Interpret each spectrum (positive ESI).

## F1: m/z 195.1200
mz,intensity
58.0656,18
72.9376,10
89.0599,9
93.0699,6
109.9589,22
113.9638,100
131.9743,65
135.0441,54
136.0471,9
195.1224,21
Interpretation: Fragments with one fitting formula: 93.0699 C7H9+. Elutes at 3.9 min.

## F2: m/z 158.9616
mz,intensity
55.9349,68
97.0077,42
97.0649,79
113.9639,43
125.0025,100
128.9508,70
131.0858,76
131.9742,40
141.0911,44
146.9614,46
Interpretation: Reads as iron adduct ion (FeC3H5NO3+). Elutes at 3.9 min.

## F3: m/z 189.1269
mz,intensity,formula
88.9525,15,
121.9661,12,
125.0962,12,C8H13O+ loss of C5H4
129.0699,14,C10H9+ loss of C3H8O
145.1015,18,C11H13+ loss of C2H4O
147.1172,14,C11H15+ loss of C2H2O
149.0234,13,
164.9835,16,
166.9813,25,
189.1274,100,C13H17O+ precursor
Interpretation: Tentative composition C13H17O+. Elutes at 4.0 min.

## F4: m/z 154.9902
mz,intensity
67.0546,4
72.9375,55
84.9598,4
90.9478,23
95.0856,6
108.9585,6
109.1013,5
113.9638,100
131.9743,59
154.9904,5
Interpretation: Likely inorganic or metal-containing ion. Elutes at 4.0 min.

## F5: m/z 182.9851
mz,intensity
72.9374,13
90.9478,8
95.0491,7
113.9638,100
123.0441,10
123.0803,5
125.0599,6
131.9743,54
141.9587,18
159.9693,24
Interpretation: Reads as iron adduct ion (FeC5H7N2O2+). This scan alone may not settle the call. Elutes at 4.0 min.

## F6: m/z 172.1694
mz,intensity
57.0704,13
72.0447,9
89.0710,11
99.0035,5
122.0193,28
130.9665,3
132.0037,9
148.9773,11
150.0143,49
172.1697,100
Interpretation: Ion C10H22NO+, likely [M+H]+ of C10H21NO; structure open. Elutes at 4.0 min.

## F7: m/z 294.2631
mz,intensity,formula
57.0704,12,C4H9+
58.0274,7,
59.0497,100,C3H7O+
91.0543,11,C7H7+
93.0705,7,C7H9+
115.1112,8,C7H15O+
119.0848,8,C9H11+
137.0599,11,
173.1538,16,
249.2054,10,C13H29O4+ loss of C2H7N
Interpretation: Tentative composition C15H36NO4+. Elutes at 4.0 min.
Candidates for C15H32O4 [M+NH4]+, with the chance of each: 1-[2-[2-(2-ethoxypropoxy)propoxy]propoxy]butane, CCCCOCC(C)OCC(C)OCC(C)OCC, p=0.17; CCCCOC(C)COC(C)COC(C)COCC, p=0.04; none of these, p=0.79

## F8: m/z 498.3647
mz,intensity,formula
57.0341,7,C3H5O+
59.0497,100,C3H7O+
97.0650,4,C6H9O+
101.0964,2,
115.0753,47,C6H11O2+
117.0911,33,C6H13O2+
175.1330,11,C9H19O3+
233.1752,3,
366.0826,2,
379.7061,2,
Interpretation: Ion C24H52NO9+, likely [M+NH4]+ of C24H48O9; structure open. Likely class: Organooxygen compounds. Elutes at 4.0 min.

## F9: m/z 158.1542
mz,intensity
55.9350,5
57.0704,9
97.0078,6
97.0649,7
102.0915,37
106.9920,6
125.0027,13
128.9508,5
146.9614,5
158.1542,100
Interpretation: Ion C9H20NO+, likely [M+H]+ of C9H19NO; structure open. Elutes at 4.0 min.

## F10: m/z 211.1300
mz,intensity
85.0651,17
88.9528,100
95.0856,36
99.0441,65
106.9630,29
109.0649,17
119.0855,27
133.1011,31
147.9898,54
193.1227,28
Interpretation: No confident match or formula. Elutes at 4.0 min.

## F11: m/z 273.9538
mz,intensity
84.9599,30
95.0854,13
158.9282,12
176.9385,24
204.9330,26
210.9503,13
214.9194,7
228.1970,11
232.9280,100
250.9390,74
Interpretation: Likely inorganic or metal-containing ion. Elutes at 4.0 min.

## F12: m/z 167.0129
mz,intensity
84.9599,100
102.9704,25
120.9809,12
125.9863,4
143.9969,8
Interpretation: Likely inorganic or metal-containing ion. Elutes at 4.1 min.

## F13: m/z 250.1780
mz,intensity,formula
57.0704,14,C4H9+
59.0497,95,C3H7O+
60.0532,3,
84.9600,3,
115.1124,4,C7H15O+
149.0602,5,
186.9639,3,
205.1220,6,
233.1168,5,
250.1777,100,C13H25NNaO2+ precursor
Interpretation: Ion C13H25NNaO2+, likely [M+Na]+ of C13H25NO2; structure open. Another ion of the same compound would help confirm this. Elutes at 4.1 min.

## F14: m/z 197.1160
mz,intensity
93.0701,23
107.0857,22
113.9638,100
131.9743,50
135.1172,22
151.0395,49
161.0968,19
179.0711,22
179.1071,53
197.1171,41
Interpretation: Tentative composition C11H17O3+. Much of the strong signal is not assigned to this ion. Elutes at 4.1 min.

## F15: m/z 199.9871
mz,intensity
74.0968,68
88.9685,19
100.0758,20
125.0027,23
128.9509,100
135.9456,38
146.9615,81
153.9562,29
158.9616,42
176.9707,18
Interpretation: Likely inorganic or metal-containing ion. Elutes at 4.1 min.

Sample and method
MS platform: Q Exactive
Sample: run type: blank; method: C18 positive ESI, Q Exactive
Dataset: Amerindians UrbanizationGradient
Keywords: feces, urine, skin, urban
Accession: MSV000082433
